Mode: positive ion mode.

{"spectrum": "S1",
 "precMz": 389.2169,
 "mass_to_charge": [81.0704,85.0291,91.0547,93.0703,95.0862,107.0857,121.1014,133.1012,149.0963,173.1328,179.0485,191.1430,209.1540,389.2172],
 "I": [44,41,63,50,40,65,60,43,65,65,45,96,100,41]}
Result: Neutral losses: C6H12O6 to 209.1540. Fragments with one fitting formula: 173.1328 C13H17+, 149.0963 C10H13O+, 133.1012 C10H13+, 121.1014 C9H13+, 107.0857 C8H11+, 93.0703 C7H9+, 91.0547 C7H7+, 81.0704 C6H9+. Formula: undetermined. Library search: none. Energy setting: 27.5.

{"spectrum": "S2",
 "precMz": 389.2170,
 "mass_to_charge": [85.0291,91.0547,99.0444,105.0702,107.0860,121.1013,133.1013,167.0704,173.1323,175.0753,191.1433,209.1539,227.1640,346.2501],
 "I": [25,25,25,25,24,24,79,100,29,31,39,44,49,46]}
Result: Neutral losses: C6H10O5 to 227.1640, C6H12O6 to 209.1539. Fragments with one fitting formula: 173.1323 C13H17+, 167.0704 C9H11O3+, 133.1013 C10H13+, 121.1013 C9H13+, 107.0860 C8H11+, 105.0702 C8H9+, 99.0444 C5H7O2+, 91.0547 C7H7+. Formula: undetermined. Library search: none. Energy setting: 27.5.

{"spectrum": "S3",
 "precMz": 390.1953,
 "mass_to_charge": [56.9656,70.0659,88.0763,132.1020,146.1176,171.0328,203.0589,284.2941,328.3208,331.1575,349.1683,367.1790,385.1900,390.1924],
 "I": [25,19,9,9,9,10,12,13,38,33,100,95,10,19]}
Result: Fragments with one fitting formula: 146.1176 C7H16NO2+, 132.1020 C6H14NO2+. Formula: undetermined. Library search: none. Energy setting: 27.5.

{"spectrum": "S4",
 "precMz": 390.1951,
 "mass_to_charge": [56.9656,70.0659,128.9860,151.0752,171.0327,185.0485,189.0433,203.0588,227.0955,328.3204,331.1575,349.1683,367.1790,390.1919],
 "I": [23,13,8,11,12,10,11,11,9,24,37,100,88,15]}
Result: Formula: undetermined. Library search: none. Energy setting: 27.5.

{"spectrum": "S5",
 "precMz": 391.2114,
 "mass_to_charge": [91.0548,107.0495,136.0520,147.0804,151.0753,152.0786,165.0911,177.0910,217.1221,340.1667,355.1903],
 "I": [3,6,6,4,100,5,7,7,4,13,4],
 "annotation": ["","C7H7O+","","","C9H11O2+","","C10H13O2+","C11H13O2+","","C21H24O4+•","C22H27O4+ (loss of 2 H2O)"]}
Result: [M+H]+ of C22H30O6; a weak lead is 2,3-bis[(3,4-dimethoxyphenyl)methyl]butane-1,4-diol, COc1ccc(CC(CO)C(CO)Cc2ccc(OC)c(OC)c2)cc1OC or something close to it. Estimated probability 0.52. Energy setting: 27.5.
Candidates for C22H30O6 [M+H]+, with the chance of each: 2,3-bis[(3,4-dimethoxyphenyl)methyl]butane-1,4-diol, COc1ccc(CC(CO)C(CO)Cc2ccc(OC)c(OC)c2)cc1OC, p=39%; other, p=61%

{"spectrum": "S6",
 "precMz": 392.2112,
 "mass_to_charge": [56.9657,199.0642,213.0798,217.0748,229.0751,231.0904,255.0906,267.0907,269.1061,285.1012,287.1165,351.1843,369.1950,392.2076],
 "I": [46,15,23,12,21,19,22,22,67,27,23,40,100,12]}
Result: Probably not a sample metabolite as such: calcium adduct ion, CaC17H37N2O3Cl+. Estimated probability 0.67. Energy setting: 27.5.

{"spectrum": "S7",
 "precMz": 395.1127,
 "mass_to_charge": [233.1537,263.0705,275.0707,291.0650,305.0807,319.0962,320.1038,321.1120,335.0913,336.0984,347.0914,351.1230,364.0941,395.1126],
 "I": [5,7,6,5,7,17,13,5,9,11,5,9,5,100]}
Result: Neutral losses: CO2 to 351.1230, C2H4O2 to 335.0913, C2H2O3 to 321.1120, C5H8O4 to 263.0705. Formula: undetermined. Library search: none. Energy setting: 27.5.

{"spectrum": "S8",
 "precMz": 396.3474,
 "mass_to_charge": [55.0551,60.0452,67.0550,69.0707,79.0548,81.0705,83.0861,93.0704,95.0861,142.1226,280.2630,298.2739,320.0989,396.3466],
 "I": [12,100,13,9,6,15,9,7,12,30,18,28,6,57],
 "annotation": ["C4H7+","C2H6NO+","C5H7+","C5H9+","C6H7+","C6H9+","C6H11+","C7H9+","C7H11+","C8H16NO+","C18H34NO+","C18H36NO2+ (loss of C6H10O)","","precursor"]}
Result: Likely the lipid Cer 24:2;O2 (C24H45NO3, [M+H]+). Estimated probability 0.70. Energy setting: 27.5.

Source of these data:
Study organism: Rostellularia procumbens
Acquired on: Q Exactive
Project: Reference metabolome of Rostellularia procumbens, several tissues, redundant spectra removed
